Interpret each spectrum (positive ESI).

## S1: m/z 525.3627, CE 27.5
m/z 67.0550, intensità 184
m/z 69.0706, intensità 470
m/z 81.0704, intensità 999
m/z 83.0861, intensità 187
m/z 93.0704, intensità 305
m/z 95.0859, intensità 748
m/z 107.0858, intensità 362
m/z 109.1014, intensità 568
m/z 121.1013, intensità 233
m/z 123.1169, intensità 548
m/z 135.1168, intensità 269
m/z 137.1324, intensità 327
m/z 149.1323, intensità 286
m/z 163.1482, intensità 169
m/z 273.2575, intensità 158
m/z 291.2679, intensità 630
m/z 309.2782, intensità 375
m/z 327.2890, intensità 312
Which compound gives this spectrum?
Small ions: 163.1482 C12H19+, 149.1323 C11H17+, 137.1324 C10H17+, 135.1168 C10H15+, 123.1169 C9H15+, 121.1013 C9H13+, 109.1014 C8H13+, 107.0858 C8H11+, 95.0859 C7H11+, 93.0704 C7H9+, 83.0861 C6H11+, 81.0704 C6H9+.

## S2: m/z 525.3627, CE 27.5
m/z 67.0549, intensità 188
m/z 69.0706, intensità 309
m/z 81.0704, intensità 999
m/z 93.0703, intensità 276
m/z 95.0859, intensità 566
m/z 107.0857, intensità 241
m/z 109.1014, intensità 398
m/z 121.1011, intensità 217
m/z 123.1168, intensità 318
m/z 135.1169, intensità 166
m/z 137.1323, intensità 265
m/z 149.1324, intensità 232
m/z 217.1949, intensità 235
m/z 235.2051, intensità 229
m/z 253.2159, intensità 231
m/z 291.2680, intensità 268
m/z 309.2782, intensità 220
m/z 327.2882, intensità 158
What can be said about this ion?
Small ions: 149.1324 C11H17+, 137.1323 C10H17+, 135.1169 C10H15+, 123.1168 C9H15+, 121.1011 C9H13+, 109.1014 C8H13+, 107.0857 C8H11+, 95.0859 C7H11+, 93.0703 C7H9+, 81.0704 C6H9+.

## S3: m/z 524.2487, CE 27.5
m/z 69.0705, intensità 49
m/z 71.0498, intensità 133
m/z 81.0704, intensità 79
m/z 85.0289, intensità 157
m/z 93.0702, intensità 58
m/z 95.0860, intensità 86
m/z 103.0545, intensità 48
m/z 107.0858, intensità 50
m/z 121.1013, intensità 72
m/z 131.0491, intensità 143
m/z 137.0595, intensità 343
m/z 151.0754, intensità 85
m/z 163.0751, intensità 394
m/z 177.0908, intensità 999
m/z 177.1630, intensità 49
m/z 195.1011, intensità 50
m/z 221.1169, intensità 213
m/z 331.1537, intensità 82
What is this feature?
Likely Icariside E4, COc1cc(C2Oc3c(OC)cc(CCCO)cc3C2CO)ccc1OC1OC(C)C(O)C(O)C1O or a close isomer (C26H34O10, [M+NH4]+).
Fragment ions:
  69.0705 C5H9+
  71.0498 C4H7O+
  81.0704 C6H9+
  85.0289 C4H5O2+
  93.0702 C7H9+
  95.0860 C7H11+
  103.0545 C8H7+
  107.0858 C8H11+
  121.1013 C9H13+
  131.0491 C9H7O+
  137.0595 C8H9O2+
  151.0754 C9H11O2+
  163.0751 C10H11O2+
  177.0908 C11H13O2+
  177.1630 C13H21+
  195.1011 C11H15O3+
  221.1169 C13H17O3+
  331.1537 C19H23O5+
Structure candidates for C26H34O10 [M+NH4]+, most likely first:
  Icariside E4, COc1cc(C2Oc3c(OC)cc(CCCO)cc3C2CO)ccc1OC1OC(C)C(O)C(O)C1O (23%)
  Dihydrodehydrodiconiferyl alcohol 9-O-, COc1cc(C2Oc3c(OC)cc(CCCO)cc3C2COC2OC(C)C(O)C(O)C2O)ccc1O (10%)
  COc1ccc(C2Oc3c(OC)cc(CCCO)cc3C2COC2OC(C)C(O)C(O)C2O)cc1O (7%)
  none of these (60%)

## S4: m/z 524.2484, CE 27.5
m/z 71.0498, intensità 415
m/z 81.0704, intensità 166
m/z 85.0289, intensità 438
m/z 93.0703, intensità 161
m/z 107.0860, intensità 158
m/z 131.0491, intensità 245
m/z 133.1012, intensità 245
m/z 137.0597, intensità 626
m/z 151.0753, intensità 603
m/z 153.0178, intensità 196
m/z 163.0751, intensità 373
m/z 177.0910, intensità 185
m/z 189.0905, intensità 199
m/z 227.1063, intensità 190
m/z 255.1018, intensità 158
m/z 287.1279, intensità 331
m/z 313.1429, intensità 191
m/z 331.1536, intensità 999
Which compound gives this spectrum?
[M+NH4]+ of C26H34O10; a weak lead is Icariside E4, COc1cc(C2Oc3c(OC)cc(CCCO)cc3C2CO)ccc1OC1OC(C)C(O)C(O)C1O or something close to it.
Fragment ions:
  71.0498 C4H7O+
  81.0704 C6H9+
  85.0289 C4H5O2+
  93.0703 C7H9+
  107.0860 C8H11+
  131.0491 C9H7O+
  133.1012 C10H13+
  137.0597 C8H9O2+
  151.0753 C9H11O2+
  153.0178 C7H5O4+
  163.0751 C10H11O2+
  177.0910 C11H13O2+
  189.0905 C12H13O2+
  227.1063 C15H15O2+
  255.1018 C16H15O3+
  287.1279 C17H19O4+
  313.1429 C19H21O4+
  331.1536 C19H23O5+
Structure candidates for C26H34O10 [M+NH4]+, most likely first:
  Icariside E4, COc1cc(C2Oc3c(OC)cc(CCCO)cc3C2CO)ccc1OC1OC(C)C(O)C(O)C1O (36%)
  Dihydrodehydrodiconiferyl alcohol 9-O-, COc1cc(C2Oc3c(OC)cc(CCCO)cc3C2COC2OC(C)C(O)C(O)C2O)ccc1O (4%)
  none of these (60%)

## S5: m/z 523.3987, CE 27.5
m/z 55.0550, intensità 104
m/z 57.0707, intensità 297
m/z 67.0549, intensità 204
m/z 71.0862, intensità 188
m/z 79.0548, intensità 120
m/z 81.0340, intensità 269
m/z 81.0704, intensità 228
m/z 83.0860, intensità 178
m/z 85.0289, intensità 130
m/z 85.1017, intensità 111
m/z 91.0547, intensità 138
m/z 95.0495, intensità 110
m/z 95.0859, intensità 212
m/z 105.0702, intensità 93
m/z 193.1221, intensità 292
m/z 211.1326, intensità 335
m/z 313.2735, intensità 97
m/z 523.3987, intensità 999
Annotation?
Ion formula probably C31H55O6+.
Fragment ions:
  55.0550 C4H7+
  57.0707 C4H9+
  67.0549 C5H7+
  71.0862 C5H11+
  79.0548 C6H7+
  81.0340 C5H5O+
  81.0704 C6H9+
  83.0860 C6H11+
  85.0289 C4H5O2+
  85.1017 C6H13+
  91.0547 C7H7+
  95.0495 C6H7O+
  95.0859 C7H11+
  105.0702 C8H9+
  193.1221 C12H17O2+
  211.1326 C12H19O3+
  313.2735 C19H37O3+
  523.3987 precursor

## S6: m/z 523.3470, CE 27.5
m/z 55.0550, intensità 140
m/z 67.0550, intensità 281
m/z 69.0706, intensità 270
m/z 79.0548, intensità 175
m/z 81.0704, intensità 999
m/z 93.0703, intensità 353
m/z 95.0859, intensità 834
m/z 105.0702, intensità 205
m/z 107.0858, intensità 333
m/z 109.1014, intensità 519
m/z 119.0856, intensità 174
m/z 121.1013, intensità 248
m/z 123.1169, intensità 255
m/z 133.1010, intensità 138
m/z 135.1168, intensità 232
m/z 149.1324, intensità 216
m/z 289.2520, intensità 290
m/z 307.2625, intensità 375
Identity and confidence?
Candidate ion formulas, none certain: C26H51O10+, score 0.53. The first would be C26H50O10 as [M+H]+. Assuming C26H51O10+: peaks explained: 149.1324 C11H17+, 135.1168 C10H15+, 133.1010 C10H13+, 123.1169 C9H15+, 121.1013 C9H13+, 119.0856 C9H11+, 109.1014 C8H13+, 107.0858 C8H11+, 105.0702 C8H9+, 95.0859 C7H11+, 93.0703 C7H9+, 81.0704 C6H9+, 79.0548 C6H7+, 69.0706 C5H9+, 67.0550 C5H7+, 55.0550 C4H7+.

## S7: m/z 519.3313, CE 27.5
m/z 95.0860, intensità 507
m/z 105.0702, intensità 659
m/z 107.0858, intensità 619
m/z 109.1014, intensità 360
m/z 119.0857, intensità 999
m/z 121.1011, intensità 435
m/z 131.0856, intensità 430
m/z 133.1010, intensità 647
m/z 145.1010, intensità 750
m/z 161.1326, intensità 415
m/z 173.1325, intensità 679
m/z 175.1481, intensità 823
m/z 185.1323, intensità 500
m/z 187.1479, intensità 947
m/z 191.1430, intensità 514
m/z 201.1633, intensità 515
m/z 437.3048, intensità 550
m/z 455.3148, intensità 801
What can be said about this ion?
Likely CC1(C)CCC2(C(=O)O)CCC3(C)C(=CCC4C5(C)CC(O)C(O)C(C)(C(=O)O)C5CCC43C)C2C1O or a close isomer (C30H46O7, [M+H]+).
Fragment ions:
  95.0860 C7H11+
  105.0702 C8H9+
  107.0858 C8H11+
  109.1014 C8H13+
  119.0857 C9H11+
  121.1011 C9H13+
  131.0856 C10H11+
  133.1010 C10H13+
  145.1010 C11H13+
  161.1326 C12H17+
  173.1325 C13H17+
  175.1481 C13H19+
  185.1323 C14H17+
  187.1479 C14H19+
  191.1430 C13H19O+
  201.1633 C15H21+
  437.3048 C29H41O3+ loss of CH6O4
  455.3148 C29H43O4+ loss of CH2O2 + H2O

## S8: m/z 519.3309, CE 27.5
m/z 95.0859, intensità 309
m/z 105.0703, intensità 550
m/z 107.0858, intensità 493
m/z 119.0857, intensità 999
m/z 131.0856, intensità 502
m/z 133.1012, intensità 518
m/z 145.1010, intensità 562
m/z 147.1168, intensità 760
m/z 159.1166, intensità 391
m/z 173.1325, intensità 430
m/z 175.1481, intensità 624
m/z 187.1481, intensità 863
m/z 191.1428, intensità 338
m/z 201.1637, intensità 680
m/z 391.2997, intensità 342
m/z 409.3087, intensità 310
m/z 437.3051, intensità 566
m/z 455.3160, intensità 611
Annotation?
Likely CC1(C)CCC2(C(=O)O)CCC3(C)C(=CCC4C5(C)CC(O)C(O)C(C)(C(=O)O)C5CCC43C)C2C1O or a close isomer (C30H46O7, [M+H]+).
Fragment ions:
  95.0859 C7H11+
  105.0703 C8H9+
  107.0858 C8H11+
  119.0857 C9H11+
  131.0856 C10H11+
  133.1012 C10H13+
  145.1010 C11H13+
  147.1168 C11H15+
  159.1166 C12H15+
  173.1325 C13H17+
  175.1481 C13H19+
  187.1481 C14H19+
  191.1428 C13H19O+
  201.1637 C15H21+
  391.2997 C28H39O+
  437.3051 C29H41O3+ loss of CH6O4
  455.3160 C29H43O4+ loss of CH2O2 + H2O

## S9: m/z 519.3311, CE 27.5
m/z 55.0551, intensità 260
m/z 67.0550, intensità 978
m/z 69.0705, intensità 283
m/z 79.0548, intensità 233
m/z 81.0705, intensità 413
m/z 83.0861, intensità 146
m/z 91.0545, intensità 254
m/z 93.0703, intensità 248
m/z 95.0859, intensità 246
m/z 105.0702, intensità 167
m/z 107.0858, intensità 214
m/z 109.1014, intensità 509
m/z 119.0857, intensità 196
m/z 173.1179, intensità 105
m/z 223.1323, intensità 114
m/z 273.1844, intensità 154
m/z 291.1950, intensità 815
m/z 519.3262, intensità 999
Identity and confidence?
Small ions: 173.1179 C9H17O3+, 119.0857 C9H11+, 109.1014 C8H13+, 107.0858 C8H11+, 105.0702 C8H9+, 95.0859 C7H11+, 93.0703 C7H9+, 91.0545 C7H7+, 83.0861 C6H11+, 81.0705 C6H9+, 79.0548 C6H7+. Often a marker: 91.0545 (benzyl or tropylium); isomers are possible.

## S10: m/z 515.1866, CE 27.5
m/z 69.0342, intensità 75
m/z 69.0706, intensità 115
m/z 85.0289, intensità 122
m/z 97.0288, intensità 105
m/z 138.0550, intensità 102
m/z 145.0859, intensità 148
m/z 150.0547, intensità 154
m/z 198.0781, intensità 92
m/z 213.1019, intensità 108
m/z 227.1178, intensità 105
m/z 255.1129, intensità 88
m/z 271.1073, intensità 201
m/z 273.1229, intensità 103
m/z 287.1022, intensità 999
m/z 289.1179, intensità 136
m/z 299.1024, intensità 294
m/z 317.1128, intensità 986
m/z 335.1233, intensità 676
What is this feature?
Candidate ion formulas, none certain: C22H31N2O12+, score 0.62. The first would be C22H30N2O12 as [M+H]+. Assuming C22H31N2O12+: assigned ions: 335.1233 C16H19N2O6+, 317.1128 C16H17N2O5+, 289.1179 C15H17N2O4+, 287.1022 C15H15N2O4+, 273.1229 C15H17N2O3+, 271.1073 C15H15N2O3+, 255.1129 C15H15N2O2+, 227.1178 C14H15N2O+, 213.1019 C13H13N2O+, 150.0547 C8H8NO2+, 145.0859 C7H13O3+, 138.0550 C7H8NO2+, 97.0288 C5H5O2+, 85.0289 C4H5O2+, 69.0706 C5H9+, 69.0342 C4H5O+. Precursor loses C6H12O6 to 335.1233.

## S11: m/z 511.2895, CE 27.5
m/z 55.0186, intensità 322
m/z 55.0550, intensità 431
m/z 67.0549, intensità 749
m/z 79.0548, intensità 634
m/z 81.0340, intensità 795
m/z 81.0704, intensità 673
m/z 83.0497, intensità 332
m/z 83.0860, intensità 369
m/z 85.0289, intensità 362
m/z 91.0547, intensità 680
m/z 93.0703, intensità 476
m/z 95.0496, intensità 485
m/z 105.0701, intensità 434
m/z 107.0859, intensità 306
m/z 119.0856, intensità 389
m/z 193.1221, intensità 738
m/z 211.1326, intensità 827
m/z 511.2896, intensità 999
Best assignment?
C27H43O9+; most likely C27H42O9 as [M+H]+. No structure assigned.
Fragment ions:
  55.0186 C3H3O+
  55.0550 C4H7+
  67.0549 C5H7+
  79.0548 C6H7+
  81.0340 C5H5O+
  81.0704 C6H9+
  83.0497 C5H7O+
  83.0860 C6H11+
  85.0289 C4H5O2+
  91.0547 C7H7+
  93.0703 C7H9+
  95.0496 C6H7O+
  105.0701 C8H9+
  107.0859 C8H11+
  119.0856 C9H11+
  193.1221 C12H17O2+
  211.1326 C12H19O3+
  511.2896 precursor

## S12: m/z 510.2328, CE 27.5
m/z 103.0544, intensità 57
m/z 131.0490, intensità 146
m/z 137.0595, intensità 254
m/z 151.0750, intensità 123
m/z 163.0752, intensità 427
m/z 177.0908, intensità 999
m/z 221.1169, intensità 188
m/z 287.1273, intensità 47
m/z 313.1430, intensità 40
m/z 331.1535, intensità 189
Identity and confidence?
[M+NH4]+ of C25H32O10; a weak lead is COc1cc(C2Oc3c(OC)cc(CCCO)cc3C2COC2OCC(O)C(O)C2O)ccc1O or something close to it.
Fragment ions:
  103.0544 C8H7+
  131.0490 C9H7O+
  137.0595 C8H9O2+
  151.0750 C9H11O2+
  163.0752 C10H11O2+
  177.0908 C11H13O2+
  221.1169 C13H17O3+
  287.1273 C17H19O4+
  313.1430 C19H21O4+
  331.1535 C19H23O5+
Structure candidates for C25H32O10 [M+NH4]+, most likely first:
  COc1cc(C2Oc3c(OC)cc(CCCO)cc3C2COC2OCC(O)C(O)C2O)ccc1O (37%)
  COc1cc(C2Oc3c(OC)cc(CCCO)cc3C2COC2OC(CO)C(O)C2O)ccc1O (3%)
  COc1cc(C2Oc3c(OC)cc(CCCOC4OCC(O)C(O)C4O)cc3C2CO)ccc1O (in silico) (3%)
  none of these (57%)

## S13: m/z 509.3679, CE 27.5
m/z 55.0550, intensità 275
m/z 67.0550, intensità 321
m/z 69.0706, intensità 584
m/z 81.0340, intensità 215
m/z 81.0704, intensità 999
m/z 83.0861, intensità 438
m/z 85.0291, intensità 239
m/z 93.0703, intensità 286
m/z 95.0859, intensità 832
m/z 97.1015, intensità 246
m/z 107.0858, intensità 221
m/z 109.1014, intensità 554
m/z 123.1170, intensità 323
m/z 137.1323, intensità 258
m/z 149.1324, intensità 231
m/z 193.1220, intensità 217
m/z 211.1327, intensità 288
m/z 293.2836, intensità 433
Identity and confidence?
Ion formula probably C26H53O9+.
Fragment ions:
  55.0550 C4H7+
  67.0550 C5H7+
  69.0706 C5H9+
  81.0340 C5H5O+
  81.0704 C6H9+
  83.0861 C6H11+
  85.0291 C4H5O2+
  93.0703 C7H9+
  95.0859 C7H11+
  97.1015 C7H13+
  107.0858 C8H11+
  109.1014 C8H13+
  123.1170 C9H15+
  137.1323 C10H17+
  149.1324 C11H17+
  193.1220 C12H17O2+
  211.1327 C12H19O3+

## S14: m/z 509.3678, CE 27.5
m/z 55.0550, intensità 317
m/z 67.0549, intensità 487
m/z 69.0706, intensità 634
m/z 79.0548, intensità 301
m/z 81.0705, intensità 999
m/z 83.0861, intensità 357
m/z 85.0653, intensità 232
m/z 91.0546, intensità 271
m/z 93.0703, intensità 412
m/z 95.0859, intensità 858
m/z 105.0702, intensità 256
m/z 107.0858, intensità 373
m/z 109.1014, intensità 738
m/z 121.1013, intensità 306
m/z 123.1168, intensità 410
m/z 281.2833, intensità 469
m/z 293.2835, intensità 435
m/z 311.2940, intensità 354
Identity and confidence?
Ion formula probably C26H53O9+.
Fragment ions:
  55.0550 C4H7+
  67.0549 C5H7+
  69.0706 C5H9+
  79.0548 C6H7+
  81.0705 C6H9+
  83.0861 C6H11+
  85.0653 C5H9O+
  91.0546 C7H7+
  93.0703 C7H9+
  95.0859 C7H11+
  105.0702 C8H9+
  107.0858 C8H11+
  109.1014 C8H13+
  121.1013 C9H13+
  123.1168 C9H15+
  281.2833 C19H37O+
  311.2940 C20H39O2+

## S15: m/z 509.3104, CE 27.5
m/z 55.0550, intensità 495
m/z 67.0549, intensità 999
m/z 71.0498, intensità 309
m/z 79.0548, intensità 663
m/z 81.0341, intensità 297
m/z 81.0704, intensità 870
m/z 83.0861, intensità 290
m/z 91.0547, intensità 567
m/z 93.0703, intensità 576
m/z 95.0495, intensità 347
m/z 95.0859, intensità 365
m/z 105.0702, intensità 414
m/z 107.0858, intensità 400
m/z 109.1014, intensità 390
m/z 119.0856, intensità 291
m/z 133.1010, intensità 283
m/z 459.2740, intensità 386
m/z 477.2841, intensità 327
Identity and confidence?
Ion formula probably C28H45O8+.
Fragment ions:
  55.0550 C4H7+
  67.0549 C5H7+
  71.0498 C4H7O+
  79.0548 C6H7+
  81.0341 C5H5O+
  81.0704 C6H9+
  83.0861 C6H11+
  91.0547 C7H7+
  93.0703 C7H9+
  95.0495 C6H7O+
  95.0859 C7H11+
  105.0702 C8H9+
  107.0858 C8H11+
  109.1014 C8H13+
  119.0856 C9H11+
  133.1010 C10H13+
  459.2740 C27H39O6+ loss of CH6O2
  477.2841 C27H41O7+ loss of CH4O

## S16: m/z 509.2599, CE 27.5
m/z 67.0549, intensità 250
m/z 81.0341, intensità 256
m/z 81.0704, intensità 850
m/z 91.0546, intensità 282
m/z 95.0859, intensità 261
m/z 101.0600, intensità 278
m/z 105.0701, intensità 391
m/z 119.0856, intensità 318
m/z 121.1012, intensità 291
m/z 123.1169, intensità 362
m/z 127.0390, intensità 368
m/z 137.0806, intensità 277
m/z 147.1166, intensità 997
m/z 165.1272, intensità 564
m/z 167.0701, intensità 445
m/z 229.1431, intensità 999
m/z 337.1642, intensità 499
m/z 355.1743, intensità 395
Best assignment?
Ion formula probably C24H37N4O8+.
Fragment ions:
  67.0549 C5H7+
  81.0341 C5H5O+
  81.0704 C6H9+
  91.0546 C7H7+
  95.0859 C7H11+
  101.0600 C5H9O2+
  105.0701 C8H9+
  119.0856 C9H11+
  121.1012 C9H13+
  123.1169 C9H15+
  127.0390 C6H7O3+
  137.0806 C5H13O4+
  147.1166 C11H15+
  165.1272 C11H17O+
  167.0701 C9H11O3+
  229.1431 C12H21O4+
  337.1642 C18H25O6+

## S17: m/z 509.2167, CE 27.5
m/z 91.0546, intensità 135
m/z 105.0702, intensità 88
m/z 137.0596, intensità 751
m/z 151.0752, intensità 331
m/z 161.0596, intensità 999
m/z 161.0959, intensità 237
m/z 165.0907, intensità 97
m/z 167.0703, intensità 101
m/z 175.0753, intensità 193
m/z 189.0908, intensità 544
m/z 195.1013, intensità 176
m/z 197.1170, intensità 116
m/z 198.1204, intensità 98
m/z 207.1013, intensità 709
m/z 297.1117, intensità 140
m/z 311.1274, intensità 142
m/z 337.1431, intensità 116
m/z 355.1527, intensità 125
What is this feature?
C29H33O8+; most likely C29H32O8 as [M+H]+. No structure assigned.
Fragment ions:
  91.0546 C7H7+
  105.0702 C8H9+
  137.0596 C8H9O2+
  151.0752 C9H11O2+
  161.0596 C10H9O2+
  161.0959 C11H13O+
  165.0907 C10H13O2+
  167.0703 C9H11O3+
  175.0753 C11H11O2+
  189.0908 C12H13O2+
  195.1013 C11H15O3+
  197.1170 C11H17O3+
  207.1013 C12H15O3+
  297.1117 C18H17O4+
  311.1274 C19H19O4+
  337.1431 C21H21O4+

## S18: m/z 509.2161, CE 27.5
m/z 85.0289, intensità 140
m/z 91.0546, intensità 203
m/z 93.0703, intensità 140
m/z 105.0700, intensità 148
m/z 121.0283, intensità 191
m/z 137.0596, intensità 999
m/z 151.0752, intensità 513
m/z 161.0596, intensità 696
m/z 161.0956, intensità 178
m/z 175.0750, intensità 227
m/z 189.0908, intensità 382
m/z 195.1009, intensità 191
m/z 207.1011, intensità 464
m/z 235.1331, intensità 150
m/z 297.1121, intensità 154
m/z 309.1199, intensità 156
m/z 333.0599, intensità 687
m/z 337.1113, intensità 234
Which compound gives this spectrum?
Ion formula probably C29H33O8+.
Fragment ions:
  85.0289 C4H5O2+
  91.0546 C7H7+
  93.0703 C7H9+
  105.0700 C8H9+
  121.0283 C7H5O2+
  137.0596 C8H9O2+
  151.0752 C9H11O2+
  161.0596 C10H9O2+
  161.0956 C11H13O+
  175.0750 C11H11O2+
  189.0908 C12H13O2+
  195.1009 C11H15O3+
  207.1011 C12H15O3+
  235.1331 C14H19O3+
  297.1121 C18H17O4+
  333.0599 C16H13O8+

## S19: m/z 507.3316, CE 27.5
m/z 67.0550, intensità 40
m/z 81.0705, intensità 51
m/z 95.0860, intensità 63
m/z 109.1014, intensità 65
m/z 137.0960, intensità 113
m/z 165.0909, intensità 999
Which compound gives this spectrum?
Ion formula probably C29H47O7+.
Fragment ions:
  67.0550 C5H7+
  81.0705 C6H9+
  95.0860 C7H11+
  109.1014 C8H13+
  137.0960 C9H13O+
  165.0909 C10H13O2+

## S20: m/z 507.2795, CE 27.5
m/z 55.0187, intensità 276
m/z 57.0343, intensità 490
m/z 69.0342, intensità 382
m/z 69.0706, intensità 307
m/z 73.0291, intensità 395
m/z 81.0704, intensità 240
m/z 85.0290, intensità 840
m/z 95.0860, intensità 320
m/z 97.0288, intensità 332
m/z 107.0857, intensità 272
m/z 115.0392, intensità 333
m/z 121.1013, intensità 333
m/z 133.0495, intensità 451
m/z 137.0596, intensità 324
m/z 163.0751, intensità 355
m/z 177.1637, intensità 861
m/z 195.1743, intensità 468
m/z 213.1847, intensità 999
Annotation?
C24H43O11+; most likely C24H42O11 as [M+H]+. No structure assigned.
Fragment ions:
  55.0187 C3H3O+
  57.0343 C3H5O+
  69.0342 C4H5O+
  69.0706 C5H9+
  73.0291 C3H5O2+
  81.0704 C6H9+
  85.0290 C4H5O2+
  95.0860 C7H11+
  97.0288 C5H5O2+
  107.0857 C8H11+
  115.0392 C5H7O3+
  121.1013 C9H13+
  133.0495 C5H9O4+
  137.0596 C8H9O2+
  163.0751 C10H11O2+
  177.1637 C13H21+
  195.1743 C13H23O+
  213.1847 C13H25O2+

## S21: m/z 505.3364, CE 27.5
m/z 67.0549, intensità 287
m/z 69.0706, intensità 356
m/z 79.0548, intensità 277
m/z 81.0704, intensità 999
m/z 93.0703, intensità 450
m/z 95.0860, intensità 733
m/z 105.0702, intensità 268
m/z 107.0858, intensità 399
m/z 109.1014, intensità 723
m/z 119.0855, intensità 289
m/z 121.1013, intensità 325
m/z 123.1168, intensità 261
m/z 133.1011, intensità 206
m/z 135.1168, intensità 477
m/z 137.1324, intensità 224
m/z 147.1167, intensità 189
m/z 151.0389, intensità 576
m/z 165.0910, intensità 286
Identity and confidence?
Candidate ion formulas, none certain: C26H49O9+, score 0.74. The first would be C26H48O9 as [M+H]+. Assuming C26H49O9+: assigned ions: 165.0910 C10H13O2+, 151.0389 C8H7O3+, 147.1167 C11H15+, 137.1324 C10H17+, 135.1168 C10H15+, 133.1011 C10H13+, 123.1168 C9H15+, 121.1013 C9H13+, 119.0855 C9H11+, 109.1014 C8H13+, 107.0858 C8H11+, 105.0702 C8H9+, 95.0860 C7H11+, 93.0703 C7H9+, 81.0704 C6H9+, 79.0548 C6H7+, 69.0706 C5H9+, 67.0549 C5H7+.

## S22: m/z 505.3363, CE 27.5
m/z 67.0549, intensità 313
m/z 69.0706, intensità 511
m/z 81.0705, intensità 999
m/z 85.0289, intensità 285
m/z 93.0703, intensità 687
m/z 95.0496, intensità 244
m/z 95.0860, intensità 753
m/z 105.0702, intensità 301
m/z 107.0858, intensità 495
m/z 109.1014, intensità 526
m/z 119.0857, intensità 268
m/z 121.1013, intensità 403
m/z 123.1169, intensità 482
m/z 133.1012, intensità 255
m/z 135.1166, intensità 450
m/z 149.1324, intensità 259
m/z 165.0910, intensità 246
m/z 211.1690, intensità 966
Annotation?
Candidate ion formulas, none certain: C26H49O9+, score 0.76. The first would be C26H48O9 as [M+H]+. Assuming C26H49O9+: fragment formulas: 211.1690 C13H23O2+, 165.0910 C10H13O2+, 149.1324 C11H17+, 135.1166 C10H15+, 133.1012 C10H13+, 123.1169 C9H15+, 121.1013 C9H13+, 119.0857 C9H11+, 109.1014 C8H13+, 107.0858 C8H11+, 105.0702 C8H9+, 95.0860 C7H11+, 95.0496 C6H7O+, 93.0703 C7H9+, 85.0289 C4H5O2+, 81.0705 C6H9+, 69.0706 C5H9+, 67.0549 C5H7+.

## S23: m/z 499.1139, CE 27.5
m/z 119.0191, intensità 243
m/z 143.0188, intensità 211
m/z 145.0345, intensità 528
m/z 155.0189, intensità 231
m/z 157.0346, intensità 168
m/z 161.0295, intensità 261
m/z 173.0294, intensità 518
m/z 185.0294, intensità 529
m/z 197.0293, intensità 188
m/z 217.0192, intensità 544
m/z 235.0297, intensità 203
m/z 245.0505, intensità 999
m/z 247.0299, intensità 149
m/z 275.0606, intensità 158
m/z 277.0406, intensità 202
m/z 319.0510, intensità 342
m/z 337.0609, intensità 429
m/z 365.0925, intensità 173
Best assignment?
Candidate ion formulas, none certain: C22H24N2NaO8S+, score 0.12. Precursor loses C6H12O6 to 319.0510.

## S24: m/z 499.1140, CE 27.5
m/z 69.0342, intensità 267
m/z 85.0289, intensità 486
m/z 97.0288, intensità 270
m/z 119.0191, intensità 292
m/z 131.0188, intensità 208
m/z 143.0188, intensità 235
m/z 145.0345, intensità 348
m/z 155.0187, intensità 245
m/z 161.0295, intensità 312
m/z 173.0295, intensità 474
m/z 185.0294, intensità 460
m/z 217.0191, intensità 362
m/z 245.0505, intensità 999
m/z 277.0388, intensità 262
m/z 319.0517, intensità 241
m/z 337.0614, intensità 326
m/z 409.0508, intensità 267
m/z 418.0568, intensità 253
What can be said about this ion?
Candidate ion formulas, none certain: C22H24N2NaO8S+, score 0.23. Precursor loses C6H10O5 to 337.0614, C6H12O6 to 319.0517. Small ions: 97.0288 C5H5O2+, 85.0289 C4H5O2+.

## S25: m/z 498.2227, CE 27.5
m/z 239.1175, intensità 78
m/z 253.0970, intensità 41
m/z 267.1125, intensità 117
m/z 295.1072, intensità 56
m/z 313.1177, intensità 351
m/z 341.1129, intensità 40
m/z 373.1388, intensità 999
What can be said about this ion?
Candidate ion formulas, none certain: C26H32N3O7+, score 0.43.

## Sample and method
Species named by the depositors: Quercus aliena var. acutiserrata
Instrument: Q Exactive
Study: Reference metabolome of Quercus aliena var. acutiserrata, several tissues, redundant spectra removed
